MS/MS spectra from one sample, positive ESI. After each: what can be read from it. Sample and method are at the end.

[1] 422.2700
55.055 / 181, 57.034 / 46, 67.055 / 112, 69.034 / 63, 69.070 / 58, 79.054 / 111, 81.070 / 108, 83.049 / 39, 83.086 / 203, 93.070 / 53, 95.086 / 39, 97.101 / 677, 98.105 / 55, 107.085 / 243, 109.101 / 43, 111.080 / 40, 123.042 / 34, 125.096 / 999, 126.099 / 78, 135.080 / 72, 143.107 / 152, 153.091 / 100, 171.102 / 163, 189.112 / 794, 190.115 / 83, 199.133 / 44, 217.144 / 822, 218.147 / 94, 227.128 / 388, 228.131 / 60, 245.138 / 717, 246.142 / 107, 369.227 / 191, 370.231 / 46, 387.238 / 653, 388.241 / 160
Low-mass fragments fit 107.085 C8H11+, 97.101 C7H13+, 93.070 C7H9+, 83.086 C6H11+, 81.070 C6H9+, 79.054 C6H7+, 69.070 C5H9+, 69.034 C4H5O+, 67.055 C5H7+, 55.055 C4H7+. Elutes at 3.0 min.

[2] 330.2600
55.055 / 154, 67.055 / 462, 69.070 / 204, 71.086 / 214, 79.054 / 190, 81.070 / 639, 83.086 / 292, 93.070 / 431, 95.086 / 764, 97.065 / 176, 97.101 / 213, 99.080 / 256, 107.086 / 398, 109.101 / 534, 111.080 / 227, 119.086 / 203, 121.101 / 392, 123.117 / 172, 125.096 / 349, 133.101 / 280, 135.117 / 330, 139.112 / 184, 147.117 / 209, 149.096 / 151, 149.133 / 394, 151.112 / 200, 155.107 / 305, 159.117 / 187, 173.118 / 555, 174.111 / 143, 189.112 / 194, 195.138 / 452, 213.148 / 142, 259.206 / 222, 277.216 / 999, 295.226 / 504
Low-mass fragments fit 123.117 C9H15+, 121.101 C9H13+, 119.086 C9H11+, 109.101 C8H13+, 107.086 C8H11+, 97.101 C7H13+, 95.086 C7H11+, 93.070 C7H9+, 83.086 C6H11+, 81.070 C6H9+, 79.054 C6H7+, 71.086 C5H11+, 69.070 C5H9+, 67.055 C5H7+, 55.055 C4H7+. Elutes at 3.0 min.

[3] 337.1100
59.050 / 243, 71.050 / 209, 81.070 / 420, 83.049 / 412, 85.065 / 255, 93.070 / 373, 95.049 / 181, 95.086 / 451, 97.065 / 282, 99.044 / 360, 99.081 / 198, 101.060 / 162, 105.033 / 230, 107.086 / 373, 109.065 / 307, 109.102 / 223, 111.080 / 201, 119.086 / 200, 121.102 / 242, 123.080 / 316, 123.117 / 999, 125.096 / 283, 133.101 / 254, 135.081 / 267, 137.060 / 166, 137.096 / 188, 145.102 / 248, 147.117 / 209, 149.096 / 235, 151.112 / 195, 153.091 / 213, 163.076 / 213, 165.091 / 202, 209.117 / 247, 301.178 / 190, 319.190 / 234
Low-mass fragments fit 149.096 C10H13O+, 147.117 C11H15+, 145.102 C11H13+, 137.096 C9H13O+, 135.081 C9H11O+, 133.101 C10H13+, 125.096 C8H13O+, 123.117 C9H15+, 121.102 C9H13+, 119.086 C9H11+, 109.102 C8H13+, 107.086 C8H11+, 95.086 C7H11+, 93.070 C7H9+, 81.070 C6H9+, 71.050 C4H7O+, 59.050 C3H7O+. Ranked ion formulas (unconfirmed): C17H21O5S+, score 0.49; C11H22NaO10+, score 0.08. Elutes at 3.0 min.

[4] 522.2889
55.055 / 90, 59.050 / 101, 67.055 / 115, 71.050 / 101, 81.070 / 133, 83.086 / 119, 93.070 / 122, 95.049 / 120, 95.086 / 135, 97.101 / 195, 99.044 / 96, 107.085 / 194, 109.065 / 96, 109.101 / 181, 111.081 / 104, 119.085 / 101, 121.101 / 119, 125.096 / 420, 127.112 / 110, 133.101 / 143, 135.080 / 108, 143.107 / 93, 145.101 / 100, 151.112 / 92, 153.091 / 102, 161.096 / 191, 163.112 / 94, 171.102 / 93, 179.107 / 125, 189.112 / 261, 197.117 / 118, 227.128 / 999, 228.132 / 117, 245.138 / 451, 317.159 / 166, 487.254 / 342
Tentative composition C24H44NO11+. Elutes at 3.0 min.
Annotated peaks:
  55.055 C4H7+
  59.050 C3H7O+
  67.055 C5H7+
  71.050 C4H7O+
  81.070 C6H9+
  83.086 C6H11+
  93.070 C7H9+
  95.049 C6H7O+
  95.086 C7H11+
  97.101 C7H13+
  99.044 C5H7O2+
  107.085 C8H11+
  109.065 C7H9O+
  109.101 C8H13+
  111.081 C7H11O+
  119.085 C9H11+
  121.101 C9H13+
  125.096 C8H13O+
  127.112 C8H15O+
  133.101 C10H13+
  135.080 C9H11O+
  143.107 C8H15O2+
  145.101 C11H13+
  151.112 C10H15O+
  153.091 C9H13O2+
  161.096 C11H13O+
  163.112 C11H15O+
  171.102 C9H15O3+
  179.107 C11H15O2+
  189.112 C9H17O4+
  197.117 C11H17O3+
  227.128 C12H19O4+
  245.138 C12H21O5+
  317.159 C15H25O7+
  487.254 C24H39O10+ (H2O + NH3 lost)

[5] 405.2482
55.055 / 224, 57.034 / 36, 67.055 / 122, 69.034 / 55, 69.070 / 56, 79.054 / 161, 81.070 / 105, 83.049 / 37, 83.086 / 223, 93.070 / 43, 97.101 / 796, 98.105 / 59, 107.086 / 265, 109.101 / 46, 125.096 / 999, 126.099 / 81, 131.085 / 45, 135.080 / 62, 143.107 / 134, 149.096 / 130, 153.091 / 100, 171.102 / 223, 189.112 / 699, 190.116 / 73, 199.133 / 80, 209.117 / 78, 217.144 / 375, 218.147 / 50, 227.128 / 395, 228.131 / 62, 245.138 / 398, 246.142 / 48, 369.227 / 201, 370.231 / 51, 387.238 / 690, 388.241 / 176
Tentative composition C20H37O8+. Elutes at 3.0 min.
Annotated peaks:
  55.055 C4H7+
  67.055 C5H7+
  69.034 C4H5O+
  69.070 C5H9+
  79.054 C6H7+
  81.070 C6H9+
  83.086 C6H11+
  93.070 C7H9+
  97.101 C7H13+
  107.086 C8H11+
  109.101 C8H13+
  125.096 C8H13O+
  131.085 C10H11+
  135.080 C9H11O+
  143.107 C8H15O2+
  149.096 C10H13O+
  153.091 C9H13O2+
  171.102 C9H15O3+
  189.112 C9H17O4+
  199.133 C11H19O3+
  209.117 C12H17O3+
  217.144 C11H21O4+
  227.128 C12H19O4+
  245.138 C12H21O5+
  369.227 C20H33O6+ (2 H2O lost)
  387.238 C20H35O7+ (H2O lost)

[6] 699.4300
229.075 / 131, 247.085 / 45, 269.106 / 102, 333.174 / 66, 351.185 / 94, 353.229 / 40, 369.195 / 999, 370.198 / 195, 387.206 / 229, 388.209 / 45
Tentative composition C37H63O12+. A better scan would help confirm this. Some main peaks are unassigned, so the spectrum may be mixed. Elutes at 3.0 min.

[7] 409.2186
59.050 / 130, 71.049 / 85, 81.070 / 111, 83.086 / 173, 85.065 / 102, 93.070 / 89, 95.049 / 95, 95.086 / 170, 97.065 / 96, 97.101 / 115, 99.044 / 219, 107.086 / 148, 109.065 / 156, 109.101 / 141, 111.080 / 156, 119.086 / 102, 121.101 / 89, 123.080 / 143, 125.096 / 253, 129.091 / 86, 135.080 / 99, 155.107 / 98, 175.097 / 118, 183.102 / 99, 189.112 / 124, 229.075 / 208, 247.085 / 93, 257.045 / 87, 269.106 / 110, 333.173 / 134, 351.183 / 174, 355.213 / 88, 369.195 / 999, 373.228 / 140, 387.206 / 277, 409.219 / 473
Ion formula C20H34NaO7+; adduct and structure open. This ion alone may not settle the call. (p = 0.92). Elutes at 3.0 min.
Annotated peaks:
  59.050 C3H7O+
  71.049 C4H7O+
  81.070 C6H9+
  83.086 C6H11+
  85.065 C5H9O+
  93.070 C7H9+
  95.049 C6H7O+
  95.086 C7H11+
  97.065 C6H9O+
  97.101 C7H13+
  99.044 C5H7O2+
  107.086 C8H11+
  109.065 C7H9O+
  109.101 C8H13+
  111.080 C7H11O+
  119.086 C9H11+
  121.101 C9H13+
  123.080 C8H11O+
  125.096 C8H13O+
  129.091 C7H13O2+
  135.080 C9H11O+
  155.107 C9H15O2+
  175.097 C8H15O4+
  183.102 C10H15O3+
  189.112 C9H17O4+
  355.213 C19H31O6+ (CH3NaO lost)
  409.219 C20H34NaO7+ (precursor)

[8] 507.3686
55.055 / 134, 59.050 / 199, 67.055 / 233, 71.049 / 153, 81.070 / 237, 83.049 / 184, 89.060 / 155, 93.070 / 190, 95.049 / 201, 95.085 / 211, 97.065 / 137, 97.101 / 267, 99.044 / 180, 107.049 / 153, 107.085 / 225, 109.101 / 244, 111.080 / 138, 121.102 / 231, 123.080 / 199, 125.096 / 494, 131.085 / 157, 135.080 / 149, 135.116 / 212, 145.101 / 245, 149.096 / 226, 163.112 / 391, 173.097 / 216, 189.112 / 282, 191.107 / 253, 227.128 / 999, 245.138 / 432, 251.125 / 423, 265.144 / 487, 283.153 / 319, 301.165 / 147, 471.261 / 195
Likely formula C30H50O6 ([M+H]+, ion C30H51O6+). A better scan would help confirm this. (p = 0.72). Elutes at 3.0 min.
Annotated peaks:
  55.055 C4H7+
  59.050 C3H7O+
  67.055 C5H7+
  71.049 C4H7O+
  81.070 C6H9+
  83.049 C5H7O+
  93.070 C7H9+
  95.049 C6H7O+
  95.085 C7H11+
  97.065 C6H9O+
  97.101 C7H13+
  99.044 C5H7O2+
  107.049 C7H7O+
  107.085 C8H11+
  109.101 C8H13+
  111.080 C7H11O+
  121.102 C9H13+
  123.080 C8H11O+
  125.096 C8H13O+
  131.085 C10H11+
  135.080 C9H11O+
  135.116 C10H15+
  145.101 C11H13+
  149.096 C10H13O+
  163.112 C11H15O+
  173.097 C12H13O+
  189.112 C9H17O4+
  191.107 C12H15O2+
  227.128 C12H19O4+
  245.138 C12H21O5+
  265.144 C15H21O4+
  283.153 C15H23O5+
  301.165 C15H25O6+

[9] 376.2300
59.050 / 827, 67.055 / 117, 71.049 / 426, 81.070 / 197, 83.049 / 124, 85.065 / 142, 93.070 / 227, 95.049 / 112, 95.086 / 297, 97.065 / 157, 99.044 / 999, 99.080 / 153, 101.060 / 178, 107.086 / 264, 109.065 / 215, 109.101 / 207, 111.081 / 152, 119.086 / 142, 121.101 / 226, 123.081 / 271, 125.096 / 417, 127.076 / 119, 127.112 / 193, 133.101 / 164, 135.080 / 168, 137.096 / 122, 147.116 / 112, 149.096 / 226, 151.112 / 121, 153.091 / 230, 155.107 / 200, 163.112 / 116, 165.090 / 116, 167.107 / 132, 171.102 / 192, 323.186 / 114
Likely formula C18H30O7 ([M+NH4]+, ion C18H34NO7+). A better scan would help confirm this. (p = 0.76). Elutes at 3.0 min.
Annotated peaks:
  59.050 C3H7O+
  67.055 C5H7+
  71.049 C4H7O+
  81.070 C6H9+
  83.049 C5H7O+
  85.065 C5H9O+
  93.070 C7H9+
  95.049 C6H7O+
  95.086 C7H11+
  97.065 C6H9O+
  99.044 C5H7O2+
  99.080 C6H11O+
  101.060 C5H9O2+
  107.086 C8H11+
  109.065 C7H9O+
  109.101 C8H13+
  111.081 C7H11O+
  119.086 C9H11+
  121.101 C9H13+
  123.081 C8H11O+
  125.096 C8H13O+
  127.076 C7H11O2+
  127.112 C8H15O+
  133.101 C10H13+
  135.080 C9H11O+
  137.096 C9H13O+
  147.116 C11H15+
  149.096 C10H13O+
  151.112 C10H15O+
  153.091 C9H13O2+
  155.107 C9H15O2+
  163.112 C11H15O+
  165.090 C10H13O2+
  167.107 C10H15O2+
  171.102 C9H15O3+
  323.186 C18H27O5+ (2 H2O + NH3 lost)

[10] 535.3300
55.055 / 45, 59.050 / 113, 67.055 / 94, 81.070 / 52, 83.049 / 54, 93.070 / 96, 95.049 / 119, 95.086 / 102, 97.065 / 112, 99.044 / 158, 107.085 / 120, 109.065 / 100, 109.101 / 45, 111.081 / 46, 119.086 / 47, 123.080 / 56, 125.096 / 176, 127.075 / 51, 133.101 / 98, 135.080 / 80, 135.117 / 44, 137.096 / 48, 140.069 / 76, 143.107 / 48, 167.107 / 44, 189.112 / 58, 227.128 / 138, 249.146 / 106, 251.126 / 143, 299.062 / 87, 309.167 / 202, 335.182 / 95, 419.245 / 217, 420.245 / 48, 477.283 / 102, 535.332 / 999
Low-mass fragments fit 143.107 C8H15O2+, 135.117 C10H15+, 133.101 C10H13+, 119.086 C9H11+, 109.101 C8H13+, 107.085 C8H11+, 97.065 C6H9O+, 95.086 C7H11+, 93.070 C7H9+, 81.070 C6H9+, 67.055 C5H7+, 59.050 C3H7O+, 55.055 C4H7+. Elutes at 3.0 min.

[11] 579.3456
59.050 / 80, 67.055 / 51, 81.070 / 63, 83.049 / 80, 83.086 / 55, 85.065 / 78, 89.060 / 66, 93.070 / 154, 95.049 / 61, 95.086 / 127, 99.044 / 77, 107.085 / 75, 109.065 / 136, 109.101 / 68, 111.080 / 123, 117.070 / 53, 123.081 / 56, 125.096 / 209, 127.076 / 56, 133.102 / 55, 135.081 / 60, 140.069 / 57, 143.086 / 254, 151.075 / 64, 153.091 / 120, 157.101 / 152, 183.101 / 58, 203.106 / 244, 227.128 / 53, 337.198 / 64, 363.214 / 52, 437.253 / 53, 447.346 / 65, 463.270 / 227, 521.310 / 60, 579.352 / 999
Low-mass fragments fit 157.101 C12H13+, 143.086 C11H11+, 135.081 C9H11O+, 133.102 C10H13+, 123.081 C8H11O+, 117.070 C9H9+, 109.101 C8H13+, 107.085 C8H11+, 95.086 C7H11+, 95.049 C6H7O+, 93.070 C7H9+, 89.060 C4H9O2+, 83.086 C6H11+, 81.070 C6H9+, 67.055 C5H7+, 59.050 C3H7O+. Ranked ion formulas (unconfirmed): C32H52O7P+, score 0.20. Elutes at 3.0 min.

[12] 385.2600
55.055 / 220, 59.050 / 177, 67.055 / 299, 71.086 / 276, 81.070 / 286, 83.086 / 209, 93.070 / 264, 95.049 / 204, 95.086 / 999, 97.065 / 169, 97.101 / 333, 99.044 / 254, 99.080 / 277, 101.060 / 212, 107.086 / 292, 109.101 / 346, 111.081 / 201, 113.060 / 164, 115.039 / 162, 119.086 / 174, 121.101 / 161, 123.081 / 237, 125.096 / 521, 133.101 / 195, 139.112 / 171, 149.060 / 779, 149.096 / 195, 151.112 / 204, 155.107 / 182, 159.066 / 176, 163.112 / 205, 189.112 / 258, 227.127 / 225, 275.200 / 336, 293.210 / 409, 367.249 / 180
Tentative composition C21H37O6+. (p = 0.56). Elutes at 3.0 min.
Annotated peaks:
  55.055 C4H7+
  59.050 C3H7O+
  67.055 C5H7+
  71.086 C5H11+
  81.070 C6H9+
  83.086 C6H11+
  93.070 C7H9+
  95.049 C6H7O+
  95.086 C7H11+
  97.065 C6H9O+
  97.101 C7H13+
  99.044 C5H7O2+
  99.080 C6H11O+
  101.060 C5H9O2+
  107.086 C8H11+
  109.101 C8H13+
  111.081 C7H11O+
  113.060 C6H9O2+
  115.039 C5H7O3+
  119.086 C9H11+
  121.101 C9H13+
  123.081 C8H11O+
  125.096 C8H13O+
  133.101 C10H13+
  139.112 C9H15O+
  149.060 C9H9O2+
  149.096 C10H13O+
  151.112 C10H15O+
  155.107 C9H15O2+
  159.066 C7H11O4+
  163.112 C11H15O+
  189.112 C9H17O4+
  227.127 C12H19O4+
  275.200 C18H27O2+
  293.210 C18H29O3+ (C3H8O3 lost)
  367.249 C21H35O5+ (H2O lost)

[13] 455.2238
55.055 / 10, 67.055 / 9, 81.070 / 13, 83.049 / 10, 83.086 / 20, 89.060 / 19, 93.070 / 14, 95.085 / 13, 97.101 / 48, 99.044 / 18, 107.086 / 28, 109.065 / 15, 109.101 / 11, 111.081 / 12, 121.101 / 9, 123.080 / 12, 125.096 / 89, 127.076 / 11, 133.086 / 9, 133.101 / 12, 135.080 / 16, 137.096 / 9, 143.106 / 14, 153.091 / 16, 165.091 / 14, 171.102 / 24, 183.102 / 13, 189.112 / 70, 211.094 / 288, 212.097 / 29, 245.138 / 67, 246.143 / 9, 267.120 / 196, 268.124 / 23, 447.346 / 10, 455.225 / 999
Tentative composition C21H36NaO9+. Elutes at 3.0 min.
Annotated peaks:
  81.070 C6H9+
  83.086 C6H11+
  89.060 C4H9O2+
  93.070 C7H9+
  95.085 C7H11+
  97.101 C7H13+
  99.044 C5H7O2+
  107.086 C8H11+
  109.065 C7H9O+
  111.081 C7H11O+
  123.080 C8H11O+
  125.096 C8H13O+
  133.101 C10H13+
  135.080 C9H11O+
  143.106 C8H15O2+
  153.091 C9H13O2+
  165.091 C10H13O2+
  171.102 C9H15O3+
  183.102 C10H15O3+
  189.112 C9H17O4+
  211.094 C9H16NaO4+
  245.138 C12H21O5+
  267.120 C12H20NaO5+
  455.225 C21H36NaO9+ (precursor)

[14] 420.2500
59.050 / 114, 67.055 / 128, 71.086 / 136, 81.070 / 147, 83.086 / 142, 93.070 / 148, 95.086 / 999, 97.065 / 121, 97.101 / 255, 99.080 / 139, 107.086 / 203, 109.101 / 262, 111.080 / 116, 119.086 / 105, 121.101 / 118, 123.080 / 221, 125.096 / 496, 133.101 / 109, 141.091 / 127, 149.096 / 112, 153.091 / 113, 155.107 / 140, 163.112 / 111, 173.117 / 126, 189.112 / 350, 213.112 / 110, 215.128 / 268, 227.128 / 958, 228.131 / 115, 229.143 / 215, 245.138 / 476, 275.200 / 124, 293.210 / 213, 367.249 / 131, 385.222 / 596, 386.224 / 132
Low-mass fragments fit 149.096 C10H13O+, 133.101 C10H13+, 121.101 C9H13+, 119.086 C9H11+, 109.101 C8H13+, 107.086 C8H11+, 97.101 C7H13+, 97.065 C6H9O+, 95.086 C7H11+, 93.070 C7H9+, 83.086 C6H11+, 81.070 C6H9+, 71.086 C5H11+, 67.055 C5H7+, 59.050 C3H7O+. Elutes at 3.0 min.

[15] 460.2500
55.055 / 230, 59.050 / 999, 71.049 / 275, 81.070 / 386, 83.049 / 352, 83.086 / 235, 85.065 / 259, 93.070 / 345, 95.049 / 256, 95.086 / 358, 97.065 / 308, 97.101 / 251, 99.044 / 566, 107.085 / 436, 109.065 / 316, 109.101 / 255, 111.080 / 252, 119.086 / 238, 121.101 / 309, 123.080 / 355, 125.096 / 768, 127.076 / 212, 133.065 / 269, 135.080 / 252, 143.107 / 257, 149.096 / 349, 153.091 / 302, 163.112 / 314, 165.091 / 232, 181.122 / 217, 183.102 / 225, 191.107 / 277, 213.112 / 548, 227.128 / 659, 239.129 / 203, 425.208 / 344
Tentative composition C22H38NO9+. (p = 0.78). Elutes at 3.1 min.
Annotated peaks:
  55.055 C4H7+
  59.050 C3H7O+
  71.049 C4H7O+
  81.070 C6H9+
  83.049 C5H7O+
  83.086 C6H11+
  85.065 C5H9O+
  93.070 C7H9+
  95.049 C6H7O+
  95.086 C7H11+
  97.065 C6H9O+
  97.101 C7H13+
  99.044 C5H7O2+
  107.085 C8H11+
  109.065 C7H9O+
  109.101 C8H13+
  111.080 C7H11O+
  119.086 C9H11+
  121.101 C9H13+
  123.080 C8H11O+
  125.096 C8H13O+
  127.076 C7H11O2+
  133.065 C9H9O+
  135.080 C9H11O+
  143.107 C8H15O2+
  149.096 C10H13O+
  153.091 C9H13O2+
  163.112 C11H15O+
  165.091 C10H13O2+
  181.122 C11H17O2+
  183.102 C10H15O3+
  191.107 C12H15O2+
  213.112 C11H17O4+
  227.128 C12H19O4+
  239.129 C13H19O4+

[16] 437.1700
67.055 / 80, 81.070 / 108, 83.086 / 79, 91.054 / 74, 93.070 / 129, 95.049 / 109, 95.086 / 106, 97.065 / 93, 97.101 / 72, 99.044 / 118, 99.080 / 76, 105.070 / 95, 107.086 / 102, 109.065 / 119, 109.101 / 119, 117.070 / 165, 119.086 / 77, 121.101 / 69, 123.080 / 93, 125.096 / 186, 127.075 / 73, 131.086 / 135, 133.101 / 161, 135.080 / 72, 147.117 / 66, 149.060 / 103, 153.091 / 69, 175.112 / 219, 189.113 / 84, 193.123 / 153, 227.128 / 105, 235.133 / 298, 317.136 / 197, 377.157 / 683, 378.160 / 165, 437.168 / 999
Low-mass fragments fit 147.117 C11H15+, 133.101 C10H13+, 131.086 C10H11+, 121.101 C9H13+, 119.086 C9H11+, 117.070 C9H9+, 109.101 C8H13+, 107.086 C8H11+, 105.070 C8H9+, 97.101 C7H13+, 95.086 C7H11+, 93.070 C7H9+, 91.054 C7H7+, 83.086 C6H11+, 81.070 C6H9+, 67.055 C5H7+. Elutes at 3.1 min.

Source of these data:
Source: Homo sapiens
MS platform: Q Exactive
Sample: method: C18 reverse phase, positive ESI, Q Exactive; extract: ethanol-water (9:1); material: oral cavity swab; time: day 0
MassIVE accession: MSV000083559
